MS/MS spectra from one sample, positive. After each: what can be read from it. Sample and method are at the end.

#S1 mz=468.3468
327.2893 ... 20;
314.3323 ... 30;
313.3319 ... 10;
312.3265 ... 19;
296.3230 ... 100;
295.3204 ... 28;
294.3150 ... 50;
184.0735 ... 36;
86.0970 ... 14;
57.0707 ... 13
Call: Tentative composition C23H51NO6P+. This scan alone may not settle the call. Retention time: 18.4 min.

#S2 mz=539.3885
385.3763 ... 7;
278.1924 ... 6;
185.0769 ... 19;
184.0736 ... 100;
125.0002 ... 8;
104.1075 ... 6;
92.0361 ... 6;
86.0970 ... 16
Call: Fragments with one fitting formula: 104.1075 C5H14NO+, 86.0970 C5H12N+. No formula scored well. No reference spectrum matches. Retention time: 18.7 min.

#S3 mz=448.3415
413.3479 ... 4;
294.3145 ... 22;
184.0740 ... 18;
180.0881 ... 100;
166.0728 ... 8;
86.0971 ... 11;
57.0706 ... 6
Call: Tentative composition C27H46NO4+. This scan alone may not settle the call. Retention time: 18.6 min.

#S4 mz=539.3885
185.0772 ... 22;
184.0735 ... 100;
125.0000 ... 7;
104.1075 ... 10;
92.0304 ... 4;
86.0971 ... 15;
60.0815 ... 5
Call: Fragments with one fitting formula: 104.1075 C5H14NO+, 86.0971 C5H12N+. No formula scored well. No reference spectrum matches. Retention time: 18.7 min.

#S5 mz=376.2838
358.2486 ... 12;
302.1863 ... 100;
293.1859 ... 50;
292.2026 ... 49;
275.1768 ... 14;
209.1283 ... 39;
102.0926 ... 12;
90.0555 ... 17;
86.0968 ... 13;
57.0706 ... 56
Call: Fragments with one fitting formula: 90.0555 C3H8NO2+, 86.0968 C5H12N+, 57.0706 C4H9+. No formula scored well. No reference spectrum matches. Retention time: 18.2 min.

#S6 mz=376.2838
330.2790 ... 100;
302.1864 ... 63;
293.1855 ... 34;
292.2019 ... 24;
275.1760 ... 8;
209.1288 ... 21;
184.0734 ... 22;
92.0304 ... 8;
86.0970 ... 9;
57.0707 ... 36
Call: Precursor loses CH2O2 to 330.2790. Fragments with one fitting formula: 86.0970 C5H12N+. No formula scored well. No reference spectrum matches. Retention time: 18.5 min.

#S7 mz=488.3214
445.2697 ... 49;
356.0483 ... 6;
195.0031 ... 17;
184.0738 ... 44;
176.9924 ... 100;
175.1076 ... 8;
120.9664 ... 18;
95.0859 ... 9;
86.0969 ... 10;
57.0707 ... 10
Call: Fragments with one fitting formula: 95.0859 C7H11+, 86.0969 C5H12N+. No formula scored well. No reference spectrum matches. Retention time: 18.6 min.

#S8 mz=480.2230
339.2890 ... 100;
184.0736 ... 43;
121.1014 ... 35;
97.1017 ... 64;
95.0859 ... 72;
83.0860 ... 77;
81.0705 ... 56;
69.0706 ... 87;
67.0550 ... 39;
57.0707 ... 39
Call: Fragments with one fitting formula: 121.1014 C9H13+, 97.1017 C7H13+, 95.0859 C7H11+, 83.0860 C6H11+, 81.0705 C6H9+, 69.0706 C5H9+, 67.0550 C5H7+. No formula scored well. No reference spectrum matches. Retention time: 18.4 min.

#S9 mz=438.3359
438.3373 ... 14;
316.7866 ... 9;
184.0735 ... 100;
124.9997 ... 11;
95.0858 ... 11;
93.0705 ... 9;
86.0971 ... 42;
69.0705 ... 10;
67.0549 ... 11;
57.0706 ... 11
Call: Fragments with one fitting formula: 95.0858 C7H11+, 93.0705 C7H9+, 86.0971 C5H12N+, 69.0705 C5H9+, 67.0549 C5H7+, 57.0706 C4H9+. No formula scored well. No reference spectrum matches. Retention time: 18.3 min.

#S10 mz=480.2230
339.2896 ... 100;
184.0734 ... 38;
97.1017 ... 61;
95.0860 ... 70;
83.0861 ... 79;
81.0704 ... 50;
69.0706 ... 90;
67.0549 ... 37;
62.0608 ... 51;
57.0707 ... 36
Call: Fragments with one fitting formula: 97.1017 C7H13+, 95.0860 C7H11+, 83.0861 C6H11+, 81.0704 C6H9+, 69.0706 C5H9+, 67.0549 C5H7+, 62.0608 C2H8NO+, 57.0707 C4H9+. No formula scored well. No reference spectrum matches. Retention time: 18.3 min.

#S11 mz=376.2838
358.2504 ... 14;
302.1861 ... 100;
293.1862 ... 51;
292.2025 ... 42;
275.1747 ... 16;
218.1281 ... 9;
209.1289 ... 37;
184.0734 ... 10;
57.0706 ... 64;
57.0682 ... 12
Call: Fragments with one fitting formula: 57.0706 C4H9+. No formula scored well. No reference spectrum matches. Retention time: 18.6 min.

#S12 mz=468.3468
173.0210 ... 7 C3H10O6P+;
155.0106 ... 13 C3H8O5P+;
142.0265 ... 8 C2H9NO4P+;
98.9846 ... 50 H4O4P+;
85.1018 ... 26 C6H13+;
75.0447 ... 67 C3H7O2+;
71.0862 ... 39 C5H11+;
62.0608 ... 100 C2H8NO+;
57.0707 ... 43 C4H9+;
57.0343 ... 21 C3H5O+
Call: A weak lead: LPE O-18:0, C23H50NO6P, [M+H]+. Estimated probability 0.70. Retention time: 18.5 min.

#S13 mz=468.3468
173.0209 ... 7 C3H10O6P+;
155.0104 ... 13 C3H8O5P+;
142.0266 ... 10 C2H9NO4P+;
98.9846 ... 52 H4O4P+;
85.1018 ... 29 C6H13+;
75.0447 ... 75 C3H7O2+;
71.0862 ... 40 C5H11+;
62.0608 ... 100 C2H8NO+;
57.0707 ... 43 C4H9+;
57.0343 ... 22 C3H5O+
Call: A weak lead: LPE O-18:0, C23H50NO6P, [M+H]+. Estimated probability 0.69. Retention time: 18.4 min.

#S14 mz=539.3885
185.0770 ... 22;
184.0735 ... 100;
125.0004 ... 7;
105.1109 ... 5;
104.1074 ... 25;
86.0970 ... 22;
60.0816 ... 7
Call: Fragments with one fitting formula: 104.1074 C5H14NO+, 86.0970 C5H12N+, 60.0816 C3H10N+. Possible markers: 104.1074 (choline). No formula scored well. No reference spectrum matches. Retention time: 18.7 min.

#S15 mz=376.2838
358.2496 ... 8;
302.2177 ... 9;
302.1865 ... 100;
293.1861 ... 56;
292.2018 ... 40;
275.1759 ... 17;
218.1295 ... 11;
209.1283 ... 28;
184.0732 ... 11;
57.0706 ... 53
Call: Fragments with one fitting formula: 57.0706 C4H9+. No formula scored well. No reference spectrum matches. Retention time: 18.4 min.

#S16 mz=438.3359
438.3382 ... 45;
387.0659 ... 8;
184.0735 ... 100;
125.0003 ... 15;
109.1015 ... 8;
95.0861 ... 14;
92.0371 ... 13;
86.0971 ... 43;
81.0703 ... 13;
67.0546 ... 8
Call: Fragments with one fitting formula: 109.1015 C8H13+, 95.0861 C7H11+, 86.0971 C5H12N+, 81.0703 C6H9+, 67.0546 C5H7+. No formula scored well. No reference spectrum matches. Retention time: 18.4 min.

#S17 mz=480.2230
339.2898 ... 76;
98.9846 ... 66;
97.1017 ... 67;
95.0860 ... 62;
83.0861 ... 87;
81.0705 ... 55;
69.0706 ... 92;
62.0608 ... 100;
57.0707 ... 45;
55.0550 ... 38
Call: Fragments with one fitting formula: 97.1017 C7H13+, 95.0860 C7H11+, 83.0861 C6H11+, 81.0705 C6H9+, 69.0706 C5H9+, 62.0608 C2H8NO+, 57.0707 C4H9+. Ranked ion formulas (unconfirmed): C24H34NO9+ 0.47. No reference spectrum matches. Retention time: 18.2 min.

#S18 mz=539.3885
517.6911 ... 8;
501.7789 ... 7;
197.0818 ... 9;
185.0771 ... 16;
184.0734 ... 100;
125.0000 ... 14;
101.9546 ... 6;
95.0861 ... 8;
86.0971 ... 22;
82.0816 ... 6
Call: Fragments with one fitting formula: 95.0861 C7H11+, 86.0971 C5H12N+. No formula scored well. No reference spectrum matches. Retention time: 18.6 min.

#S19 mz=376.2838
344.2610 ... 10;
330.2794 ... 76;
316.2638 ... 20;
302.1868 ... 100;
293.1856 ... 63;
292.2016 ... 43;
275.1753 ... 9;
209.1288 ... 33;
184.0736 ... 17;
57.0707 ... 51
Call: Precursor loses CH2O2 to 330.2794, C2H4O2 to 316.2638. Fragments with one fitting formula: 57.0707 C4H9+. No formula scored well. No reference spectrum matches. Retention time: 18.4 min.

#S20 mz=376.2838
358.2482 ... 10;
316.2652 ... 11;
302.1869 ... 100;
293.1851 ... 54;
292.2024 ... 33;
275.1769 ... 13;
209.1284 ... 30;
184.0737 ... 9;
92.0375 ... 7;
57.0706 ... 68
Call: Fragments with one fitting formula: 57.0706 C4H9+. No formula scored well. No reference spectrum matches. Retention time: 18.4 min.

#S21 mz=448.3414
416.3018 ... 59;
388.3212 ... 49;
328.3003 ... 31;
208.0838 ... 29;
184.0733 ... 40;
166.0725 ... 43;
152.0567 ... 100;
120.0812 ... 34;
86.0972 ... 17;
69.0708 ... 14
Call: Precursor loses C2H4O2 to 388.3212. Fragments with one fitting formula: 166.0725 C6H8N5O+, 120.0812 C8H10N+, 86.0972 C5H12N+. Possible markers: 120.0812 (phenylalanine immonium). No formula scored well. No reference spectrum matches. Retention time: 18.4 min.

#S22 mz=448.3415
388.3213 ... 25 C25H42NO2+ loss of C2H4O2;
328.3001 ... 17 C23H38N+ loss of C4H8O4;
294.3156 ... 100 C20H40N+ loss of C7H6O4;
184.0736 ... 9;
166.0725 ... 14;
152.0569 ... 11;
120.0811 ... 10 C8H10N+;
98.9847 ... 5;
84.0814 ... 16 C5H10N+;
57.0707 ... 5 C4H9+
Call: Tentative composition C27H46NO4+. Estimated probability 0.72. Retention time: 18.5 min.

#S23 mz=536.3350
228.0661 ... 7 C13H10NO3+;
184.0736 ... 100;
146.8766 ... 7;
111.1183 ... 5;
104.1075 ... 35 C5H14NO+;
95.0858 ... 6 C7H11+;
86.0970 ... 21 C5H12N+;
83.9083 ... 6;
83.0858 ... 6 C6H11+;
71.0863 ... 5 C5H11+
Call: A weak lead: LPC 18:2;O, C26H50NO8P, [M+H]+. Estimated probability 0.92. Retention time: 18.7 min.

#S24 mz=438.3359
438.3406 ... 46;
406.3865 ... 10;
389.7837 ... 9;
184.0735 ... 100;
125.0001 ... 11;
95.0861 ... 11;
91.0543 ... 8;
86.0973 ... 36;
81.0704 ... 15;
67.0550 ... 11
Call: Fragments with one fitting formula: 95.0861 C7H11+, 91.0543 C7H7+, 81.0704 C6H9+, 67.0550 C5H7+. No formula scored well. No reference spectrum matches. Retention time: 18.4 min.

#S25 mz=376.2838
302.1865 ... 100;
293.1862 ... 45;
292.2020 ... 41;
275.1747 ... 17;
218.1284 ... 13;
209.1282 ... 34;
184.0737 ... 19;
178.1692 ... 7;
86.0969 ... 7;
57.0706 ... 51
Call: Fragments with one fitting formula: 86.0969 C5H12N+, 57.0706 C4H9+. No formula scored well. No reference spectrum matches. Retention time: 18.5 min.

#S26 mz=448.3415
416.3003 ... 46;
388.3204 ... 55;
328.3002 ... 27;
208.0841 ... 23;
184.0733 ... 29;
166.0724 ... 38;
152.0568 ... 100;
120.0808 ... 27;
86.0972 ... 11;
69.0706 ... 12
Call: Tentative composition C27H46NO4+. This scan alone may not settle the call. Much of the strong signal is not assigned to this ion. Retention time: 18.4 min.

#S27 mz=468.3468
296.3223 ... 34;
294.3159 ... 19 C20H40N+ loss of C3H11O6P;
155.0105 ... 13 C3H8O5P+;
98.9846 ... 51 H4O4P+;
85.1017 ... 28 C6H13+;
75.0447 ... 70 C3H7O2+;
71.0862 ... 39 C5H11+;
62.0608 ... 100 C2H8NO+;
57.0707 ... 48 C4H9+;
57.0343 ... 22 C3H5O+
Call: A weak lead: LPE O-18:0, C23H50NO6P, [M+H]+. Estimated probability 0.68. Retention time: 18.5 min.

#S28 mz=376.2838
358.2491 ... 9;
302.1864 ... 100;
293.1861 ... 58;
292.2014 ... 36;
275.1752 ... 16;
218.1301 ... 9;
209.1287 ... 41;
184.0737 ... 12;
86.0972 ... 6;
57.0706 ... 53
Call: Fragments with one fitting formula: 86.0972 C5H12N+, 57.0706 C4H9+. No formula scored well. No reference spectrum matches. Retention time: 18.3 min.

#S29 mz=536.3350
477.4147 ... 5;
357.8904 ... 5;
345.2237 ... 6;
206.0775 ... 5;
184.0735 ... 100;
125.0001 ... 7 C2H6O4P+;
104.1075 ... 51 C5H14NO+;
95.0861 ... 6 C7H11+;
92.0369 ... 14;
86.0970 ... 28 C5H12N+
Call: A weak lead: LPC 18:2;O, C26H50NO8P, [M+H]+. Estimated probability 0.93. Retention time: 18.6 min.

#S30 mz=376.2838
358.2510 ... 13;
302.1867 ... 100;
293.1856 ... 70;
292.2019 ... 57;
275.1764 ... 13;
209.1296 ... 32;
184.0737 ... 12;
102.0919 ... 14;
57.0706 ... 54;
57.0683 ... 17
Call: Fragments with one fitting formula: 102.0919 C5H12NO+, 57.0706 C4H9+. No formula scored well. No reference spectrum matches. Retention time: 18.3 min.

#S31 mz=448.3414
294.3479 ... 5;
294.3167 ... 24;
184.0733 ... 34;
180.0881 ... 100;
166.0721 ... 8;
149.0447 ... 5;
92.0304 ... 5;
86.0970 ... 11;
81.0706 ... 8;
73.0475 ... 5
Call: Fragments with one fitting formula: 86.0970 C5H12N+, 81.0706 C6H9+. No formula scored well. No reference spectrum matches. Retention time: 18.7 min.

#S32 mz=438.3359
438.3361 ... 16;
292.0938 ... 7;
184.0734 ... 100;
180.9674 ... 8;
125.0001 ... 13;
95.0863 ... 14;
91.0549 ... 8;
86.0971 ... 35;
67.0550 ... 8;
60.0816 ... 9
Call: Fragments with one fitting formula: 95.0863 C7H11+, 91.0549 C7H7+, 86.0971 C5H12N+, 67.0550 C5H7+. No formula scored well. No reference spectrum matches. Retention time: 18.5 min.

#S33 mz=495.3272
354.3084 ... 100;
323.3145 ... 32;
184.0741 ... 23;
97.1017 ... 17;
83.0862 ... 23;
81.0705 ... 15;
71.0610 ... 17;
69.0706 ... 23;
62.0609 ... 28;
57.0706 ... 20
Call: Tentative composition C24H49NO7P+. What was isolated is the M+1 isotope of that ion. Estimated probability 0.62. Retention time: 18.5 min.

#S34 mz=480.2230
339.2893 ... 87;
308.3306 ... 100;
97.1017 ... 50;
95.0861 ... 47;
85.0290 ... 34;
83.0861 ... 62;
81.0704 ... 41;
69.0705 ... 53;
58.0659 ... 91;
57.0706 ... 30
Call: Fragments with one fitting formula: 97.1017 C7H13+, 95.0861 C7H11+, 85.0290 C4H5O2+, 83.0861 C6H11+, 81.0704 C6H9+, 69.0705 C5H9+, 58.0659 C3H8N+, 57.0706 C4H9+. No formula scored well. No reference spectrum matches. Retention time: 18.6 min.

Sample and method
Source: Caenorhabditis elegans
Mass spectrometer: Q Exactive HF
Study design: Comparative metabolomics of C. elegans mutants lacking lysosome-related organelles (glo-1) or carboxylesterases (cest genes) against wild type, to find which modular ascarosides and glucosides depend on them. Worm body (endo) and spent medium (exo) extracts were analysed.
This injection: method: MS2 acquisition: prm; material: worm body (endo-metabolome); genotype: wild type (N2)
Project: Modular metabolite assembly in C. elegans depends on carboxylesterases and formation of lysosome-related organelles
